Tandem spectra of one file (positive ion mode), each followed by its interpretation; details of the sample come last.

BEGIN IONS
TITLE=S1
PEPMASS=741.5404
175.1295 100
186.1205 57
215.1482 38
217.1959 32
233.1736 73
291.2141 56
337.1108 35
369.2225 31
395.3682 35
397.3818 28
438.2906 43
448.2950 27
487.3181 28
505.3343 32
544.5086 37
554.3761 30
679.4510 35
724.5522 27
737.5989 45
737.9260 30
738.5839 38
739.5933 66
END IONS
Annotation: Best ion formula, uncertain: C42H78O8P+. Another ion of the same compound would help confirm this. Elutes at 677 s.

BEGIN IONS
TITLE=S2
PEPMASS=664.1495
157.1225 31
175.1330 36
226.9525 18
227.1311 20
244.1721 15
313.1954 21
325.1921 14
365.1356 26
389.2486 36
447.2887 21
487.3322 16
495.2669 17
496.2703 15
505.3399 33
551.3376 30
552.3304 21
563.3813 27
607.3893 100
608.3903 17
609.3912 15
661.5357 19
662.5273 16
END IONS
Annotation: By mass alone: 157.1225 C9H17O2+. Elutes at 763 s.

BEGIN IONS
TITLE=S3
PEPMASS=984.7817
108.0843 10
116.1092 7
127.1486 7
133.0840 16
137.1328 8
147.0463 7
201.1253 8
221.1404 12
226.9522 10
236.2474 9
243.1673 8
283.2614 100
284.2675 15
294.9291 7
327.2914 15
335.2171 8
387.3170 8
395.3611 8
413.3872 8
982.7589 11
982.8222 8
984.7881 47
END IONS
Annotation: By mass alone: 137.1328 C10H17+, 127.1486 C9H19+. Elutes at 784 s.

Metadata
Source: Homo sapiens
Acquired on: maXis
Study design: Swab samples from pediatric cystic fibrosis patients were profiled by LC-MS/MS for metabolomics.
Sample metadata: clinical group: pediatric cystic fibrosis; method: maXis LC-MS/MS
Dataset: Pediatric CF samples
MassIVE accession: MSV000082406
